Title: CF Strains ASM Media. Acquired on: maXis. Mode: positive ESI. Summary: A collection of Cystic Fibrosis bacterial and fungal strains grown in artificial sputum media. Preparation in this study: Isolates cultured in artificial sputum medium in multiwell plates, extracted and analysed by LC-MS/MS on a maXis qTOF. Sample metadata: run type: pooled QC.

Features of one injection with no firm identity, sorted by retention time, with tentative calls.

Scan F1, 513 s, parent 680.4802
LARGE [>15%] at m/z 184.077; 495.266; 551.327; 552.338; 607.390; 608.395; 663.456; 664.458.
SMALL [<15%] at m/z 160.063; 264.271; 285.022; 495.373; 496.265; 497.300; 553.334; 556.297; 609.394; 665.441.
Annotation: Tentative composition C42H67NO4P+. This scan alone may not settle the call. Estimated probability 0.74.
Fragment ions: m/z 184.077 C12H10NO+; m/z 495.266 C30H40O4P+ (loss of C12H27N); m/z 496.265 C29H39NO4P+ (loss of C13H28); m/z 551.327 C34H48O4P+ (loss of C8H19N); m/z 607.390 C38H56O4P+ (loss of C4H11N); m/z 663.456 C42H64O4P+ (loss of NH3)

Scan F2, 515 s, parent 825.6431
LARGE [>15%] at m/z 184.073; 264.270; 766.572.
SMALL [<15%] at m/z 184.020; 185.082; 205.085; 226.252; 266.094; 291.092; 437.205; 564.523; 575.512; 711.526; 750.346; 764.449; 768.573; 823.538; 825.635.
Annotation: Tentative composition C47H90N2O7P+. This scan alone may not settle the call. Estimated probability 0.73.
Fragment ions: m/z 184.073 C5H15NO4P+; m/z 185.082 C9H13O4+; m/z 205.085 C12H13O3+; m/z 226.252 C15H32N+; m/z 264.270 C18H34N+; m/z 266.094 C13H17NO3P+; m/z 766.572 C44H81NO7P+ (loss of C3H9N)

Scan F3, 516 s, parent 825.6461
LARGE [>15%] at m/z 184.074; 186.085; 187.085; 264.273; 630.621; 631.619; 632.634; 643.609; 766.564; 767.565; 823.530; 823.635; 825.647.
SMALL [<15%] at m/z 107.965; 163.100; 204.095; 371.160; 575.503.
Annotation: Tentative composition C47H90N2O7P+. This scan alone may not settle the call. Estimated probability 0.76.
Fragment ions: m/z 630.621 C42H80NO2+ (loss of C5H10NO5P); m/z 632.634 C42H82NO2+ (loss of C5H8NO5P); m/z 767.565 C43H80N2O7P+ (loss of C4H10); m/z 825.647 precursor

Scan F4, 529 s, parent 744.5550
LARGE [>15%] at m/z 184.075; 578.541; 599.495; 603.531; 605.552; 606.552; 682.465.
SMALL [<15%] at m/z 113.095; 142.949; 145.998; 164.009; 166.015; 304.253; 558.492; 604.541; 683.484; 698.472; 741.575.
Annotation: Tentative composition C41H79NO8P+. Class: Glycerophospholipids. Estimated probability 0.74.
Fragment ions: m/z 113.095 C7H13O+; m/z 166.015 C7H4NO4+; m/z 558.492 C36H64NO3+ (loss of C5H15O5P); m/z 604.541 C35H75NO4P+ (loss of C6H4O4); m/z 605.552 C39H73O4+ (loss of C2H6NO4P)

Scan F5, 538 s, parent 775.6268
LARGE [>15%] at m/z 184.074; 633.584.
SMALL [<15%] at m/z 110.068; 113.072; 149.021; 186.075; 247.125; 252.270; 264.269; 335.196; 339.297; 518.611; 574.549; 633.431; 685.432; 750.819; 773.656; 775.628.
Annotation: Tentative composition C43H88N2O7P+.
Fragment ions: m/z 113.072 C5H9N2O+; m/z 184.074 C5H15NO4P+; m/z 252.270 C17H34N+; m/z 264.269 C18H34N+; m/z 775.628 precursor

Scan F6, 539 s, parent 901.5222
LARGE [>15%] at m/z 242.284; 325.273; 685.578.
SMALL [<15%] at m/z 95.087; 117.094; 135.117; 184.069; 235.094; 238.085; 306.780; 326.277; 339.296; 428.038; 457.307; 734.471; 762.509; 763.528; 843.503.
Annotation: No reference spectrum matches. Formula: undetermined. Small ions: 135.117 C10H15+, 95.087 C7H11+.

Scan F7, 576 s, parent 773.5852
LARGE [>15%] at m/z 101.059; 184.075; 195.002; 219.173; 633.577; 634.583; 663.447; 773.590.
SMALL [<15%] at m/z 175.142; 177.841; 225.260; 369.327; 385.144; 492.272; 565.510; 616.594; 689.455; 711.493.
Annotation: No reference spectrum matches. Formula: undetermined.

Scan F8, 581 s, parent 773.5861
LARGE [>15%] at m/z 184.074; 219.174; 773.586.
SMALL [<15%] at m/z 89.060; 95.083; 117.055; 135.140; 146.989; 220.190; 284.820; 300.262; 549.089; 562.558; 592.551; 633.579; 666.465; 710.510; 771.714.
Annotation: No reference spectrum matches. Formula: undetermined. Small ions: 117.055 C5H9O3+, 89.060 C4H9O2+.
